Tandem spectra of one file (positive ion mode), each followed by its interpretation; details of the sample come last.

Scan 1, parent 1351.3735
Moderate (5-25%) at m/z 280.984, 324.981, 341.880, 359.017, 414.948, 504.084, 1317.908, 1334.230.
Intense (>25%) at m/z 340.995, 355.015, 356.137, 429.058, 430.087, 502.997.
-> Likely siloxane background ion. This scan alone may not settle the call. Confidence 0.93. Retention 26.6 min.

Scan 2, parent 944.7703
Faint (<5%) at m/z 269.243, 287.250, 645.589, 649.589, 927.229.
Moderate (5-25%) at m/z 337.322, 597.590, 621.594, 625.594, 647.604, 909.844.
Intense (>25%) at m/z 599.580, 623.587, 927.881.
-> Ion formula probably C61H102NO6+. Retention 26.6 min.

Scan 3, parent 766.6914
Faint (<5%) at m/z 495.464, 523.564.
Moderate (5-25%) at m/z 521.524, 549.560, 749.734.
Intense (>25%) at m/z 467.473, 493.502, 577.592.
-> Ion formula probably C47H92NO6+. This scan alone may not settle the call. Retention 26.6 min.

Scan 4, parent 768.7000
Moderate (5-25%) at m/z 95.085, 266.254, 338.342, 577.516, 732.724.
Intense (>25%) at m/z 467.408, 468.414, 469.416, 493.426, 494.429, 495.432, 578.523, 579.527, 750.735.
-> Mass differences fit HCl to 732.724. No formula scored well. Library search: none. Retention 26.7 min.

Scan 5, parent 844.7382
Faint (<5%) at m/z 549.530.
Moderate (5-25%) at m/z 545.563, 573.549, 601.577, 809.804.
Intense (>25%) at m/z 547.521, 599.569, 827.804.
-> The ion is C53H98NO6+. This scan alone may not settle the call. Retention 26.8 min.

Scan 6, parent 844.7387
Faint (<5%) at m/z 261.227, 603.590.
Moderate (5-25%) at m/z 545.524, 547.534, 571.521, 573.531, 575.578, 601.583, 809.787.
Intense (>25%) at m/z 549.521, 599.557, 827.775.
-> The ion is C53H98NO6+. This scan alone may not settle the call. Retention 26.9 min.

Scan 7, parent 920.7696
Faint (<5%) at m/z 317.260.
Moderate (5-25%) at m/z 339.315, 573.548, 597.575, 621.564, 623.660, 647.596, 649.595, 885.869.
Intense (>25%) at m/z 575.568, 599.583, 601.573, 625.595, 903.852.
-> Ion formula probably C59H102NO6+. Retention 26.9 min.

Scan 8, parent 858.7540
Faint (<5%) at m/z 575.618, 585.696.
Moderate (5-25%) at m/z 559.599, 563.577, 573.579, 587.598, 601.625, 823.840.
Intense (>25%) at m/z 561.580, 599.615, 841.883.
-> Ion formula probably C54H100NO6+. Retention 27.1 min.

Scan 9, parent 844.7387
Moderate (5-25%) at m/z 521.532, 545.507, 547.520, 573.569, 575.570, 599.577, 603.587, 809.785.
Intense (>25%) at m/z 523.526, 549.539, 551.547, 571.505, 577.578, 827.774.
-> Ion formula probably C53H98NO6+. Retention 27.1 min.

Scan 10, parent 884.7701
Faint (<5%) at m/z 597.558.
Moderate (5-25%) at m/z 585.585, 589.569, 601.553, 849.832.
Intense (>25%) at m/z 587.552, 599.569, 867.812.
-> Ion formula probably C56H102NO6+. Some main peaks are unassigned, so the spectrum may be mixed. Retention 27.1 min.

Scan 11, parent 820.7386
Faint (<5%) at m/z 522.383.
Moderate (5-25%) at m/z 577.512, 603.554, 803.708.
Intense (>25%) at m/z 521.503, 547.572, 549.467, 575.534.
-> Ion formula probably C51H98NO6+. Retention 27.2 min.

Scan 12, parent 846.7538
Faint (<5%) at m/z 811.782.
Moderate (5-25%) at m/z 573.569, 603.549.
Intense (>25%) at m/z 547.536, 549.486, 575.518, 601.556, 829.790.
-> Ion formula probably C53H100NO6+. Retention 27.2 min.

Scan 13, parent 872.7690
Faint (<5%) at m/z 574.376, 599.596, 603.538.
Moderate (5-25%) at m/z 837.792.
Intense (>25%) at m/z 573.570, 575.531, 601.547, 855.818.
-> Ion formula probably C55H102NO6+. Retention 27.3 min.

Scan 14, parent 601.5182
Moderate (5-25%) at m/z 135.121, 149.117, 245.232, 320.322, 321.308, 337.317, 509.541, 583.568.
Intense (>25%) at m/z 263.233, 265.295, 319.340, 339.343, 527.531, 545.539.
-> Ion formula probably C39H69O4+. Retention 27.3 min.

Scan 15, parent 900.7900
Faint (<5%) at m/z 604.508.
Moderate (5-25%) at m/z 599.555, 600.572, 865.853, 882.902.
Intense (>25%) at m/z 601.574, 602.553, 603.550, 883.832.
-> Ion formula probably C57H104NO6+. What was isolated is the M+2 isotope of that ion. Retention 27.3 min.

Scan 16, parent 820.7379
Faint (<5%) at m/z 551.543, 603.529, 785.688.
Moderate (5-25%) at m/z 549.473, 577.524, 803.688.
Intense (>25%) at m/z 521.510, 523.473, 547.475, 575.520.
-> Likely formula C51H94O6 ([M+NH4]+, ion C51H98NO6+). Retention 27.3 min.

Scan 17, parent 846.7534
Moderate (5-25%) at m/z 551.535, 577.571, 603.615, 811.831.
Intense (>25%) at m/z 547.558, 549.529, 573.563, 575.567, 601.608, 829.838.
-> Ion formula probably C53H100NO6+. Retention 27.4 min.

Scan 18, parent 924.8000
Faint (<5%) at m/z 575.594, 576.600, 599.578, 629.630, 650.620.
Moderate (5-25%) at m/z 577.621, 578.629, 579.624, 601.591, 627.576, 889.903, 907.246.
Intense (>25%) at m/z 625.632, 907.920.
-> Ion formula probably C59H106NO6+. Some main peaks are unassigned, so the spectrum may be mixed. Retention 27.4 min.

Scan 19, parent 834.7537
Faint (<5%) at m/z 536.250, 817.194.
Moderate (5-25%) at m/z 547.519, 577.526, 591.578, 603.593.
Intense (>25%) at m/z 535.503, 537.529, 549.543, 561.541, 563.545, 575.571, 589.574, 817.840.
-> Ion formula probably C52H100NO6+. Retention 27.5 min.

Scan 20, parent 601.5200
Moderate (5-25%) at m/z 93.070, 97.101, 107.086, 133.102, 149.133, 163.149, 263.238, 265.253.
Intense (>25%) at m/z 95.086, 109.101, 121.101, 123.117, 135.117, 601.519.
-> Likely formula C39H70O5 ([M+H-H2O]+, ion C39H69O4+). Confidence 0.84. Retention 27.5 min.
Peak formulas, by exact mass: 93.070: C7H9+; 95.086: C7H11+; 97.101: C7H13+; 107.086: C8H11+; 109.101: C8H13+; 121.101: C9H13+; 123.117: C9H15+; 133.102: C10H13+; 135.117: C10H15+; 149.133: C11H17+; 163.149: C12H19+; 263.238: C18H31O+; 265.253: C18H33O+; 601.519: precursor

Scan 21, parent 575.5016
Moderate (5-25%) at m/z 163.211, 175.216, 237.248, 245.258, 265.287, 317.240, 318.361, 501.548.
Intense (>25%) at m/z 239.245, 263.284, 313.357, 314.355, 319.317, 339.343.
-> The ion is C37H67O4+. This scan alone may not settle the call. Retention 27.5 min.

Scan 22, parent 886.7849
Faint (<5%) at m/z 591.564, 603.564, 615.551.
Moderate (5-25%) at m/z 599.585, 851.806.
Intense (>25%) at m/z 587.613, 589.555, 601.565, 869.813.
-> Ion formula probably C56H104NO6+. Confidence 0.73. Retention 27.5 min.
Peak formulas, by exact mass: 587.613: C41H79O+; 589.555: C39H73O3+

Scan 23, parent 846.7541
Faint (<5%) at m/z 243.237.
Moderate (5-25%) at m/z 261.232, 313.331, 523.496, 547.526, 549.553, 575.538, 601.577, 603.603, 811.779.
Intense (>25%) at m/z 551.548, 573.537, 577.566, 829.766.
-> The ion is C53H100NO6+. This scan alone may not settle the call. Retention 27.5 min.

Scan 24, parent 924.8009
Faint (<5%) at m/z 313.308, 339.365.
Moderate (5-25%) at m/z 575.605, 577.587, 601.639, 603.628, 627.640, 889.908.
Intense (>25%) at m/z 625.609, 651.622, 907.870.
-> Ion formula probably C59H106NO6+. This scan alone may not settle the call. Retention 27.6 min.

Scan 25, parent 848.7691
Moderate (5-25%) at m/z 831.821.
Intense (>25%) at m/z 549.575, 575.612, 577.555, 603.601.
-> Ion formula probably C53H102NO6+. This scan alone may not settle the call. Some main peaks are unassigned, so the spectrum may be mixed. Retention 27.7 min.

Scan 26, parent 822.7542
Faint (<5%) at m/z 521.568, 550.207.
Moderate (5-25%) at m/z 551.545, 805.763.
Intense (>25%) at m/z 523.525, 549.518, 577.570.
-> Ion formula probably C51H100NO6+. This scan alone may not settle the call. Retention 27.7 min.

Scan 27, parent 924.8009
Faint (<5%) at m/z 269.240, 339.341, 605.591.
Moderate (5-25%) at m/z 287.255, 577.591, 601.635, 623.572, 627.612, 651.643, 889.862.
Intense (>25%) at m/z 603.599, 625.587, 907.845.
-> Ion formula probably C59H106NO6+. Retention 27.7 min.

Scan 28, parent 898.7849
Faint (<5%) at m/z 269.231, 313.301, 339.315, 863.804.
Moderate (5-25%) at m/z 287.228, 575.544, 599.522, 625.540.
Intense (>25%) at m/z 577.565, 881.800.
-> Ion formula probably C57H104NO6+. Retention 27.7 min.

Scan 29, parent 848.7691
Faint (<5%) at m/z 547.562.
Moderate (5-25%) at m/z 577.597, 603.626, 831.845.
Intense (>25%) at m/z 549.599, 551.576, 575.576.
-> Likely formula C53H98O6 ([M+NH4]+, ion C53H102NO6+). Class: Glycerolipids. This scan alone may not settle the call. Confidence 0.91. Retention 27.8 min.
Peak formulas, by exact mass: 549.599: C38H77O+; 551.576: C37H75O2+; 575.576: C39H75O2+

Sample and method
Source: Homo sapiens
MS platform: LTQ Velos ETD
This injection: method: LC-MS/MS lipidomics positive mode; clinical group: undiagnosed disease network participant (proband or relative); material: blood plasma
Data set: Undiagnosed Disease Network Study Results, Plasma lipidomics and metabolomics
